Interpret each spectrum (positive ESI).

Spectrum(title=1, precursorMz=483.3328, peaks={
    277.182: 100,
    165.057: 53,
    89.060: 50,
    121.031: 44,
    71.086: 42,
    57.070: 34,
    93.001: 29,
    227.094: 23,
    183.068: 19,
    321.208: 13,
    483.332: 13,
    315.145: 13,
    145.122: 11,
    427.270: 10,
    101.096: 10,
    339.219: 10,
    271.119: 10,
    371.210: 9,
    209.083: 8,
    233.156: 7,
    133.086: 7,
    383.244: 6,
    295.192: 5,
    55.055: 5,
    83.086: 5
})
Fragments with one fitting formula: 145.122 C8H17O2+, 133.086 C6H13O3+, 101.096 C6H13O+, 89.060 C4H9O2+, 71.086 C5H11+. Possible markers: 89.060 (polyethylene glycol unit). Observed at 1197 s.

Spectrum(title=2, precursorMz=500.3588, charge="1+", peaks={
    262.252: (100, "C18H32N+"),
    277.182: 22,
    66.981: 18,
    483.333: (17, "C24H51O7S+ loss of NH3"),
    89.060: 10,
    66.978: 8,
    427.270: 5,
    59.961: 5,
    448.493: 5,
    277.901: 4,
    353.745: 4,
    300.769: 4,
    71.086: (4, "C5H11+"),
    86.097: 4,
    322.313: 4,
    65.057: 3
})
Ion formula C24H54NO7S+; adduct and structure open. This scan alone may not settle the call. Estimated probability 0.91. Observed at 1198 s.

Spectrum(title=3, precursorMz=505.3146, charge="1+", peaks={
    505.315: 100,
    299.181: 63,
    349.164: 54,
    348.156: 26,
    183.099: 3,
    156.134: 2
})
Ion formula probably C24H50NaO7S+. Observed at 1198 s.

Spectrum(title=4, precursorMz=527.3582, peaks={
    277.182: (100, "C14H29O3S+"),
    165.057: (56, "C6H13O3S+"),
    71.086: (54, "C5H11+"),
    89.060: (53, "C4H9O2+"),
    57.070: (47, "C4H9+"),
    121.032: (42, "C4H9O2S+"),
    93.001: (32, "C2H5O2S+"),
    321.208: (20, "C16H33O4S+"),
    227.093: 18,
    101.096: (16, "C6H13O+"),
    183.068: (13, "C6H15O4S+"),
    233.157: (11, "C12H25O2S+"),
    209.084: (11, "C8H17O4S+"),
    55.055: (10, "C4H7+"),
    133.085: (10, "C6H13O3+"),
    271.120: (8, "C10H23O6S+"),
    339.218: 5,
    145.122: (5, "C8H17O2+"),
    77.006: (4, "C2H5OS+"),
    415.235: (4, "C18H39O8S+ loss of C8H16"),
    359.171: 4,
    315.145: 4,
    365.235: (4, "C18H37O5S+ loss of C8H18O3"),
    527.358: (3, "C26H55O8S+ precursor"),
    67.888: 3,
    295.194: 3
})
Ion formula probably C26H55O8S+. Another ion of the same compound would help confirm this. Estimated probability 0.89. Observed at 1199 s.

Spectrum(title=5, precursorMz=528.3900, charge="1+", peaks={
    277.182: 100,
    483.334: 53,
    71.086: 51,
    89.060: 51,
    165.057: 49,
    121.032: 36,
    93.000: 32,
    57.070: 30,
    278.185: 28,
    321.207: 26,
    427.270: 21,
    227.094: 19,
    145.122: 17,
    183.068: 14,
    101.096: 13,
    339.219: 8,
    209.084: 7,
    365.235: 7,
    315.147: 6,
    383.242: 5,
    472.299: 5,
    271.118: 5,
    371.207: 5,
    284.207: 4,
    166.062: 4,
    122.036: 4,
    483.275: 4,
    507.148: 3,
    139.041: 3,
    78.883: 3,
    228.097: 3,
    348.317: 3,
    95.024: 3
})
Losses from the precursor: C2H7N to 483.334. Fragments with one fitting formula: 145.122 C8H17O2+, 101.096 C6H13O+, 89.060 C4H9O2+, 71.086 C5H11+. Possible markers: 89.060 (polyethylene glycol unit). Observed at 1199 s.

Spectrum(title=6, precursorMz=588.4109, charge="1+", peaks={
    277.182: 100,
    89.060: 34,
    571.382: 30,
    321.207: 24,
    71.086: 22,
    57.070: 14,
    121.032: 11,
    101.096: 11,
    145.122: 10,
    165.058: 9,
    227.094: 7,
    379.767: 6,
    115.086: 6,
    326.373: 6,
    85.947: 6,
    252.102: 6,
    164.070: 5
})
Likely formula C28H58O9S ([M+NH4]+, ion C28H62NO9S+). Observed at 1200 s.

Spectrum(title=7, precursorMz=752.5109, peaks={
    89.060: (100, "C4H9O2+"),
    133.085: (63, "C6H13O3+"),
    57.070: (45, "C4H9+"),
    277.215: 43,
    233.189: (37, "C16H25O+"),
    87.044: (24, "C4H7O2+"),
    184.073: (24, "C9H12O4+•"),
    121.064: (8, "C8H9O+"),
    674.306: 5,
    177.112: (5, "C8H17O4+"),
    395.457: 5,
    131.071: (4, "C6H11O3+")
})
[M+NH4]+ of C38H70O13, probably CC(C)(C)CC(C)(C)c1ccc(OCCOCCOCCOCCOCCOCCOCCOCCOCCOCCOCCOCCO)cc1. Likely class: Benzene and substituted derivatives. Estimated probability 0.74. Observed at 1201 s.
Chance of each structure for C38H70O13 [M+NH4]+: CC(C)(C)CC(C)(C)c1ccc(OCCOCCOCCOCCOCCOCCOCCOCCOCCOCCOCCOCCO)cc1, p=0.74 | CCCCCCCCc1ccc(OCCOCCOCCOCCOCCOCCOCCOCCOCCOCCOCCOCCO)cc1, p=0.04 | none of these, p=0.22

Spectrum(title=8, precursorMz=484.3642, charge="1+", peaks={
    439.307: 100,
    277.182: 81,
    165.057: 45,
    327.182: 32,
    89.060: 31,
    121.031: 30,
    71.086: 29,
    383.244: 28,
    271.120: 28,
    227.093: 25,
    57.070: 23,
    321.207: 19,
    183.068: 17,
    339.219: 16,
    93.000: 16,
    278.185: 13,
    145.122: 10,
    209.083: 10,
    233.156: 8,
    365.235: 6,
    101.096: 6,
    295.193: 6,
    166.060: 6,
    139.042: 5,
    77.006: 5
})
Fragments with one fitting formula: 145.122 C8H17O2+, 101.096 C6H13O+, 89.060 C4H9O2+, 71.086 C5H11+. Possible markers: 89.060 (polyethylene glycol unit). Observed at 1202 s.

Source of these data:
Organism: Polaribacter porphyrae
Instrument: Q Exactive Plus
Preparation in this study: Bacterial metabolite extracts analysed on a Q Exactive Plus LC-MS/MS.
Material: bacterial metabolite extract
Setting: Wadden Sea isolate
Data set: microbeMASST submission MPI Bremen
Tags: Bacteria, Metabolite extract
Repository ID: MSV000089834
